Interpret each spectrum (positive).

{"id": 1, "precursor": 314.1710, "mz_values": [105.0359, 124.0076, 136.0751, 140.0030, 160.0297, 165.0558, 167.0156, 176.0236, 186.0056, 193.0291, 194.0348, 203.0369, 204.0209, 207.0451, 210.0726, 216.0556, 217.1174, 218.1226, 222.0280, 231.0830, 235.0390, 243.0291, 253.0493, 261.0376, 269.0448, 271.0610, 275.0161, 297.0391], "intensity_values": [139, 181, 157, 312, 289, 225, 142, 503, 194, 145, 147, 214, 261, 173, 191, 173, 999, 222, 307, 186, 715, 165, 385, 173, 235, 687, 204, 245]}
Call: Tentative composition C14H24N3O5+. This spectrum alone may not be enough to confirm it. Some main peaks are unassigned, so the spectrum may be mixed. tR 30 s.

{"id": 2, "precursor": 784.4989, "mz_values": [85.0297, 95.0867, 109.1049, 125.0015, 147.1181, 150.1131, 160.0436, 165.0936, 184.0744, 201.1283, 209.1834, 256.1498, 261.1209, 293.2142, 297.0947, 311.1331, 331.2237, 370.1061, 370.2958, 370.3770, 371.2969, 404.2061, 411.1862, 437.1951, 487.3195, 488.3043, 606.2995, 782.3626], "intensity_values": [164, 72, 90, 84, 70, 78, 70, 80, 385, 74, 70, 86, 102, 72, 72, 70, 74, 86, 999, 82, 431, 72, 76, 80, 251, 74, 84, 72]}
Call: Fragments with one fitting formula: 95.0867 C7H11+, 85.0297 C4H5O2+. tR 187 s.

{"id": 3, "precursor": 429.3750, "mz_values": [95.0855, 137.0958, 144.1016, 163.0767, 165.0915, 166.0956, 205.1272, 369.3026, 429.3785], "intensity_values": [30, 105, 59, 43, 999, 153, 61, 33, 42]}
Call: Likely formula C29H48O2 ([M+H]+, ion C29H49O2+). Confidence 0.81. tR 272 s.
Chance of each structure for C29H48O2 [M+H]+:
Cc1c(C)c2c(c(C)c1O)CCC(C)(C=CCC(C)CCCC(C)CCCC(C)C)O2 (0.19)
Cc1c(C)c2c(c(C)c1O)CCC(C)(CCCC(C)CCCC(C)CCC1CC1C)O2 (0.05)
C=C(C)C(CCC(C)CCCC(C)C)CCC1(C)CCc2c(C)c(O)c(C)c(C)c2O1 (0.04)
CCCCCCCCCCCCCC=CCC1(C)CCc2c(C)c(O)c(C)c(C)c2O1 (0.03)
something else (0.69)
Fragment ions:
m/z 137.0958 C9H13O+
m/z 163.0767 C10H11O2+
m/z 165.0915 C10H13O2+

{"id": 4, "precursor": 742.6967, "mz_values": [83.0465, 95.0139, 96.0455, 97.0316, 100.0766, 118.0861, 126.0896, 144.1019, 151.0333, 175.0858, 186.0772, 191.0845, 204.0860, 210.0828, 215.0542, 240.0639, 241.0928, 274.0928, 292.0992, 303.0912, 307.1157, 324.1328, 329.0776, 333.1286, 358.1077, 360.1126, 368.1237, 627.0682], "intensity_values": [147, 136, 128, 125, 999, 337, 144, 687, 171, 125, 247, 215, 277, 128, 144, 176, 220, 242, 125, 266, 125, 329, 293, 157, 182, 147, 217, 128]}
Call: Fragments with one fitting formula: 118.0861 C5H12NO2+. Tentative formulas, best first: C45H92NO6+ 0.12. tR 99 s.

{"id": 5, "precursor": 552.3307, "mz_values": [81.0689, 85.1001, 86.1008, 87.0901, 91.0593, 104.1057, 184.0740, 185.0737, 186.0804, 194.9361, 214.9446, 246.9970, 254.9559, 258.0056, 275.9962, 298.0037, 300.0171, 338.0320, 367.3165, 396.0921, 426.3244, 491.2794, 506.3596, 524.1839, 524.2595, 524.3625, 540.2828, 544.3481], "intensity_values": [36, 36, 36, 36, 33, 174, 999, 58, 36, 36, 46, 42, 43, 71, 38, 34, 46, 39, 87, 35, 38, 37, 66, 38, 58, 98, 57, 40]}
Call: Fragments with one fitting formula: 104.1057 C5H14NO+. Possible markers: 104.1057 (choline). Tentative formulas, best first: C26H51NO9P+ 0.10. tR 261 s.

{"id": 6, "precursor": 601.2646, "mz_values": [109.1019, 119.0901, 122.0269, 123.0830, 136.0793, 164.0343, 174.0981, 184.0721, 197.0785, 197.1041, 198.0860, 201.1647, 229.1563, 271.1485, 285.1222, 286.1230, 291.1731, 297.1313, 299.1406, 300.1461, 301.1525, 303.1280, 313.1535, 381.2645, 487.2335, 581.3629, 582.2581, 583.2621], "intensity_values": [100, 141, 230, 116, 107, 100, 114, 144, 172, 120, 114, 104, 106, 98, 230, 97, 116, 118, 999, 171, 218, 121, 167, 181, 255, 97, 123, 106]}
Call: Tentative composition C33H37N4O7+. Confidence 0.56. tR 157 s.
Fragment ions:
m/z 109.1019 C8H13+
m/z 164.0343 C8H6NO3+
m/z 184.0721 C7H10N3O3+
m/z 197.0785 C5H13N2O6+
m/z 198.0860 C8H12N3O3+
m/z 201.1647 C15H21+
m/z 229.1563 C11H21N2O3+
m/z 297.1313 C15H21O6+
m/z 303.1280 C11H19N4O6+
m/z 487.2335 C28H31N4O4+

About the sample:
Organism or sample type: Mus musculus
Instrument: impact
This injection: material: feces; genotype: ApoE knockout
Project: ApoE-Knockout Mice Hypoxia Antibiotics
MassIVE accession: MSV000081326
